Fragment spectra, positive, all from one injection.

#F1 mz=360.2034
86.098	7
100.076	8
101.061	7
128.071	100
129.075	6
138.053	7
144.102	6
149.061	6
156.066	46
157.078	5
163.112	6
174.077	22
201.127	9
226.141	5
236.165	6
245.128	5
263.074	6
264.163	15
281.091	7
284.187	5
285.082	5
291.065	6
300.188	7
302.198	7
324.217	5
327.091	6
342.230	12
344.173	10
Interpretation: Likely formula C17H29NO7 ([M+H]+, ion C17H30NO7+). A better scan would help confirm this. tR 3.0 min.
Assigned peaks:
- m/z 86.098 C5H12N+
- m/z 100.076 C5H10NO+
- m/z 101.061 C5H9O2+
- m/z 128.071 C6H10NO2+
- m/z 144.102 C7H14NO2+
- m/z 149.061 C9H9O2+
- m/z 156.066 C7H10NO3+
- m/z 163.112 C11H15O+
- m/z 174.077 C7H12NO4+
- m/z 201.127 C14H17O+
- m/z 236.165 C14H22NO2+
- m/z 264.163 C15H22NO3+ (C2H8O4 lost)
- m/z 284.187 C15H26NO4+ (C2H4O3 lost)
- m/z 302.198 C15H28NO5+ (C2H2O2 lost)
- m/z 344.173 C16H26NO7+ (CH4 lost)

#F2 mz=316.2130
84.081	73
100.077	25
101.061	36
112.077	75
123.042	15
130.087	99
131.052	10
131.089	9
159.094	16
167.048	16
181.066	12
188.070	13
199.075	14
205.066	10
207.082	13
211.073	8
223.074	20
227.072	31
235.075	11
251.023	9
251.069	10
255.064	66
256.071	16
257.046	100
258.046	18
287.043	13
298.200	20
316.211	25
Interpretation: Best ion formula, uncertain: C16H30NO5+. tR 3.1 min.

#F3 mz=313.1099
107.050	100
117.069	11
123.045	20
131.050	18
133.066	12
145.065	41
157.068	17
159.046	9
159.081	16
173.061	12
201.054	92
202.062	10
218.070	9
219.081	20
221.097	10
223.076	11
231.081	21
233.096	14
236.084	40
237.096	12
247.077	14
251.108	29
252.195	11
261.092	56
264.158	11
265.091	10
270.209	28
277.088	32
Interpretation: Likely formula C18H16O5 ([M+H]+, ion C18H17O5+). tR 3.3 min.
Assigned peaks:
- m/z 107.050 C7H7O+
- m/z 117.069 C9H9+
- m/z 131.050 C9H7O+
- m/z 133.066 C9H9O+
- m/z 145.065 C10H9O+
- m/z 159.046 C10H7O2+
- m/z 159.081 C11H11O+
- m/z 173.061 C11H9O2+
- m/z 201.054 C12H9O3+
- m/z 219.081 C16H11O+ (C2H6O4 lost)
- m/z 221.097 C16H13O+ (C2H4O4 lost)
- m/z 223.076 C15H11O2+ (C3H6O3 lost)
- m/z 231.081 C17H11O+ (CH6O4 lost)
- m/z 233.096 C17H13O+ (CH4O4 lost)
- m/z 247.077 C17H11O2+ (CH6O3 lost)
- m/z 251.108 C17H15O2+ (CH2O3 lost)
- m/z 277.088 C18H13O3+ (2 H2O lost)

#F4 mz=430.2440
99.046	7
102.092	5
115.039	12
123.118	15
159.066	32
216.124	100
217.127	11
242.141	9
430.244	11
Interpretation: [M+H]+ of C21H35NO8, probably COC(=O)CCC(=O)OCCN1C(C)(C)CC(OC(=O)CCC(=O)OC)CC1(C)C. tR 3.3 min.
Ranked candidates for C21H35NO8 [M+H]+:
- COC(=O)CCC(=O)OCCN1C(C)(C)CC(OC(=O)CCC(=O)OC)CC1(C)C 78%
- other 22%
Assigned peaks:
- m/z 99.046 C5H7O2+
- m/z 102.092 C5H12NO+
- m/z 115.039 C5H7O3+
- m/z 123.118 C9H15+
- m/z 159.066 C7H11O4+
- m/z 216.124 C10H18NO4+
- m/z 242.141 C12H20NO4+
- m/z 430.244 C21H36NO8+ precursor

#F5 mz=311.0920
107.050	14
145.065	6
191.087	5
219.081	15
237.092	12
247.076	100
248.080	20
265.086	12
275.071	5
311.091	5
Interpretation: Likely formula C18H14O5 ([M+H]+, ion C18H15O5+). tR 3.4 min.
Assigned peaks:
- m/z 107.050 C7H7O+
- m/z 145.065 C10H9O+
- m/z 191.087 C15H11+
- m/z 219.081 C16H11O+ (C2H4O4 lost)
- m/z 237.092 C16H13O2+ (C2H2O3 lost)
- m/z 247.076 C17H11O2+ (CH2O2 + H2O lost)
- m/z 265.086 C17H13O3+ (CH2O2 lost)
- m/z 275.071 C18H11O3+ (2 H2O lost)
- m/z 311.091 C18H15O5+ precursor

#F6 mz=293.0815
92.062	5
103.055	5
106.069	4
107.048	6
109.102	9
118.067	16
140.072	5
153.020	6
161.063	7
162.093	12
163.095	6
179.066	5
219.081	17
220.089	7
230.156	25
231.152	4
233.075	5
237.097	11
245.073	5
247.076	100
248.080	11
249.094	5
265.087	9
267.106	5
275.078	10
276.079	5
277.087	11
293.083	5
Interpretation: Likely formula C18H12O4 ([M+H]+, ion C18H13O4+). tR 3.5 min.
Ranked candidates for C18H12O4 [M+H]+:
- Przewaquinone B, Cc1cccc2c3c(ccc12)-c1occ(CO)c1C(=O)C3=O 21%
- other 79%
Assigned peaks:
- m/z 103.055 C8H7+
- m/z 107.048 C7H7O+
- m/z 153.020 C7H5O4+
- m/z 219.081 C16H11O+ (C2H2O3 lost)
- m/z 247.076 C17H11O2+ (CH2O2 lost)
- m/z 249.094 C17H13O2+ (CO2 lost)
- m/z 265.087 C17H13O3+ (CO lost)
- m/z 293.083 C18H13O4+ precursor

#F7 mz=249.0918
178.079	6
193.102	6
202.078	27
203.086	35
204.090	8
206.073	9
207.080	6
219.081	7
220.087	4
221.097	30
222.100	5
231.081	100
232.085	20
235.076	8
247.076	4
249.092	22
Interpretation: Likely formula C17H12O2 ([M+H]+, ion C17H13O2+). tR 3.5 min.
Ranked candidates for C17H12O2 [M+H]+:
- 3,3'-spirobi[indene]-4,4'-diol, Oc1cccc2c1C1(C=C2)C=Cc2cccc(O)c21 8%
- 10,12-dihydrobenzo[b]xanthen-9-one, O=C1C=Cc2cc3c(cc2C1)Cc1ccccc1O3 6%
- other 86%
Assigned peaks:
- m/z 193.102 C15H13+ (C2O2 lost)
- m/z 203.086 C16H11+ (CH2O2 lost)
- m/z 207.080 C15H11O+ (C2H2O lost)
- m/z 219.081 C16H11O+ (CH2O lost)
- m/z 221.097 C16H13O+ (CO lost)
- m/z 231.081 C17H11O+ (H2O lost)
- m/z 235.076 C16H11O2+ (CH2 lost)
- m/z 249.092 C17H13O2+ precursor

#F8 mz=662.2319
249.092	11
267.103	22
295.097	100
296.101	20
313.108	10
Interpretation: Tentative formulas, best first: C28H40NO17+, score 0.49. tR 3.6 min.

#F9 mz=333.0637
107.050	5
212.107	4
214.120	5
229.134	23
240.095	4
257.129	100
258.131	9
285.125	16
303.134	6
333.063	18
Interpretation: The ion is C12H14N4NaO4S+. This ion alone may not settle the call. Much of the strong signal is not assigned to this ion. tR 3.8 min.

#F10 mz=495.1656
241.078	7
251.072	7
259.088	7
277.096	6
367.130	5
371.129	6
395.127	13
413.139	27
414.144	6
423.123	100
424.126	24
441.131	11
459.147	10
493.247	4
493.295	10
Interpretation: Best ion formula, uncertain: C27H27O9+. tR 3.8 min.
Assigned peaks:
- m/z 251.072 C16H11O3+
- m/z 277.096 C11H17O8+
- m/z 371.129 C24H19O4+
- m/z 395.127 C26H19O4+
- m/z 413.139 C26H21O5+ (CH6O4 lost)
- m/z 423.123 C27H19O5+ (H8O4 lost)
- m/z 441.131 C27H21O6+ (3 H2O lost)
- m/z 459.147 C27H23O7+ (2 H2O lost)

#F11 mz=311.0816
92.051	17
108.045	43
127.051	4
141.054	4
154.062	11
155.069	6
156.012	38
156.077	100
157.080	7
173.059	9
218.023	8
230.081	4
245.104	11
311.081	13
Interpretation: [M+H]+ of C12H14N4O4S, probably Sulfadimethoxine, COc1cc(NS(=O)(=O)c2ccc(N)cc2)nc(OC)n1. Likely class: Benzene and substituted derivatives. tR 3.8 min.
Ranked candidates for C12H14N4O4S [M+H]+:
- Sulfadimethoxine, COc1cc(NS(=O)(=O)c2ccc(N)cc2)nc(OC)n1 79%
- sulphamoprine, COc1cc(OC)nc(NS(=O)(=O)c2ccc(N)cc2)n1 9%
- Sulfadoxine, COc1ncnc(NS(=O)(=O)c2ccc(N)cc2)c1OC 5%
- other 7%
Assigned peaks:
- m/z 92.051 C6H6N+
- m/z 108.045 C6H6NO+
- m/z 127.051 C5H7N2O2+
- m/z 141.054 C7H9O3+
- m/z 154.062 C6H8N3O2+
- m/z 156.012 C6H6NO2S+
- m/z 156.077 C6H10N3O2+
- m/z 245.104 C12H13N4O2+ (H2O2S lost)
- m/z 311.081 C12H15N4O4S+ precursor

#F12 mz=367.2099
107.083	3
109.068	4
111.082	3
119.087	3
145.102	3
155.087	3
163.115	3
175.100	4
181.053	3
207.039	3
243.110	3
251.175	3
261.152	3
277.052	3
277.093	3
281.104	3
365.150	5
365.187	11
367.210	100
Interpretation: Best ion formula, uncertain: C18H32NaO6+. A better scan would help confirm this. tR 3.9 min.

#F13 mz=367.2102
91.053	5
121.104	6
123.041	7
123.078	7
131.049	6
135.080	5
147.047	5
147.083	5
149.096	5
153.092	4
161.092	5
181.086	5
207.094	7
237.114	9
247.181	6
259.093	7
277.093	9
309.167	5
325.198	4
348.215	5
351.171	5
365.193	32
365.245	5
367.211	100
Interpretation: Best ion formula, uncertain: C18H32NaO6+. A better scan would help confirm this. tR 3.9 min.

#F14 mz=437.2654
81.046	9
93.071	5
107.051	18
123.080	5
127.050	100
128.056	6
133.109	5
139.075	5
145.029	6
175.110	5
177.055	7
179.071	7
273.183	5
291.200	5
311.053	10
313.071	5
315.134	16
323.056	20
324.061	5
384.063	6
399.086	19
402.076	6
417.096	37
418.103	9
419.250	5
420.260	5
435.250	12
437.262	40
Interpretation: Best ion formula, uncertain: C23H37N2O6+. A better scan would help confirm this. tR 4.0 min.
Assigned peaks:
- m/z 81.046 C4H5N2+
- m/z 93.071 C7H9+
- m/z 107.051 C7H7O+
- m/z 123.080 C8H11O+
- m/z 127.050 C5H7N2O2+
- m/z 139.075 C8H11O2+
- m/z 145.029 C9H5O2+
- m/z 175.110 C7H15N2O3+
- m/z 177.055 C10H9O3+
- m/z 179.071 C10H11O3+
- m/z 437.262 C23H37N2O6+ precursor

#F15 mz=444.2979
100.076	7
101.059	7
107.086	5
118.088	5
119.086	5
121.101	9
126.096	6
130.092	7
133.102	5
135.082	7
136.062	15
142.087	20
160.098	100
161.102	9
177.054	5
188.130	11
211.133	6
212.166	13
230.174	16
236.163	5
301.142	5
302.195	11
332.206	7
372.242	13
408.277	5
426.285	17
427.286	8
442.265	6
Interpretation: Tentative formulas, best first: C23H42NO7+, score 0.74. The first would be C23H41NO7 as [M+H]+. If C23H42NO7+: peaks explained: 426.285 C23H40NO6+, 408.277 C23H38NO5+, 372.242 C19H34NO6+, 332.206 C16H30NO6+, 302.195 C15H28NO5+, 230.174 C12H24NO3+, 212.166 C12H22NO2+, 211.133 C12H19O3+, 188.130 C9H18NO3+, 177.054 C10H9O3+, 160.098 C7H14NO3+, 142.087 C7H12NO2+, 136.062 C4H10NO4+, 135.082 C9H11O+, 133.102 C10H13+, 121.101 C9H13+, 119.086 C9H11+, 118.088 C5H12NO2+, 107.086 C8H11+, 101.059 C5H9O2+, 100.076 C5H10NO+. Losses from the precursor: H2O to 426.285. tR 4.0 min.

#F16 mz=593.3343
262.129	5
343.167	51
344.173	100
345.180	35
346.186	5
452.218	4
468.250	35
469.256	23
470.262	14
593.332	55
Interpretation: Likely formula C33H44N4O6 ([M+H]+, ion C33H45N4O6+). Likely class: Tetrapyrroles and derivatives. tR 4.0 min.
Ranked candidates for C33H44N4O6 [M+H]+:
- CCC1=C(C)C(=O)NC1CC1=NC(=Cc2[nH]c(CC3NC(=O)C(CC)C3C)c(C)c2CCC(=O)O)C(CCC(=O)O)=C1C (in silico) 12%
- CCC=C(C)C(Cc1[nH]c(C=C2N=C(CC3NC(=O)C(C)=C3CC)C(C)=C2CCC(=O)O)c(CCC(=O)O)c1C)NC=O 4%
- other 84%
Assigned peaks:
- m/z 262.129 C11H20NO6+
- m/z 452.218 C25H30N3O5+
- m/z 468.250 C26H34N3O5+
- m/z 470.262 C27H36NO6+
- m/z 593.332 C33H45N4O6+ precursor

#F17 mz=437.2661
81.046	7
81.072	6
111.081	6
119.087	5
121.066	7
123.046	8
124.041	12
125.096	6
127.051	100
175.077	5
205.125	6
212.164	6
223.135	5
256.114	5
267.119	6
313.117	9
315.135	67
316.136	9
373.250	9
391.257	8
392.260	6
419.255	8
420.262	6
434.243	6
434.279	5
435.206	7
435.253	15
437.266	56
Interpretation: Best ion formula, uncertain: C23H37N2O6+. A better scan would help confirm this. tR 4.1 min.
Assigned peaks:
- m/z 81.046 C4H5N2+
- m/z 81.072 C6H9+
- m/z 111.081 C7H11O+
- m/z 119.087 C9H11+
- m/z 121.066 C8H9O+
- m/z 124.041 C6H6NO2+
- m/z 125.096 C8H13O+
- m/z 127.051 C5H7N2O2+
- m/z 175.077 C11H11O2+
- m/z 205.125 C13H17O2+
- m/z 212.164 C12H22NO2+
- m/z 223.135 C13H19O3+
- m/z 373.250 C22H33N2O3+ (CH2O2 + H2O lost)
- m/z 391.257 C22H35N2O4+ (CH2O2 lost)
- m/z 419.255 C23H35N2O5+ (H2O lost)
- m/z 437.266 C23H37N2O6+ precursor

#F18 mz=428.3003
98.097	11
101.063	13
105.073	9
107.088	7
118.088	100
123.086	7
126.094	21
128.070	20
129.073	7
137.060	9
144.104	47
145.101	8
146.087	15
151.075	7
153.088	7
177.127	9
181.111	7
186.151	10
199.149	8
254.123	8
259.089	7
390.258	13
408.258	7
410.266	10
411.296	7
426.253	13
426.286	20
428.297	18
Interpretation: The ion is C23H42NO6+. A better scan would help confirm this. tR 4.1 min.
Assigned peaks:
- m/z 98.097 C6H12N+
- m/z 118.088 C5H12NO2+
- m/z 128.070 C6H10NO2+
- m/z 137.060 C8H9O2+
- m/z 144.104 C7H14NO2+
- m/z 145.101 C11H13+
- m/z 151.075 C9H11O2+
- m/z 177.127 C12H17O+
- m/z 186.151 C10H20NO2+
- m/z 199.149 C15H19+

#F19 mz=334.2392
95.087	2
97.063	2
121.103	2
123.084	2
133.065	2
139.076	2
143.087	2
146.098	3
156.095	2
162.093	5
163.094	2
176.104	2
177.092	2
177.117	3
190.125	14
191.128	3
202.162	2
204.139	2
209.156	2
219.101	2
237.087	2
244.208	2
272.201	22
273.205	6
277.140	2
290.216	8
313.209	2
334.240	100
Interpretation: Likely formula C20H31NO3 ([M+H]+, ion C20H32NO3+). tR 4.2 min.
Assigned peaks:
- m/z 95.087 C7H11+
- m/z 121.103 C9H13+
- m/z 133.065 C9H9O+
- m/z 139.076 C8H11O2+
- m/z 143.087 C11H11+
- m/z 146.098 C10H12N+
- m/z 162.093 C10H12NO+
- m/z 177.092 C11H13O2+
- m/z 190.125 C12H16NO+
- m/z 202.162 C14H20N+
- m/z 204.139 C13H18NO+
- m/z 209.156 C13H21O2+
- m/z 219.101 C13H15O3+
- m/z 244.208 C17H26N+ (C3H6O3 lost)
- m/z 272.201 C18H26NO+ (C2H6O2 lost)
- m/z 290.216 C18H28NO2+ (C2H4O lost)
- m/z 334.240 C20H32NO3+ precursor

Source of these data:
Organism: Rhinoceros unicornis
MS platform: maXis
Study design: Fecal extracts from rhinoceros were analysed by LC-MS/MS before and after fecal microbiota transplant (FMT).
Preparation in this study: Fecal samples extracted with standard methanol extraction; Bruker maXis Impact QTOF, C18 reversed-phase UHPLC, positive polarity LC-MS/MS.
Run details: method: maXis C18 UHPLC positive; extract: methanol; material: feces
Title: SD Zoo - Rhino FMT - Maxis
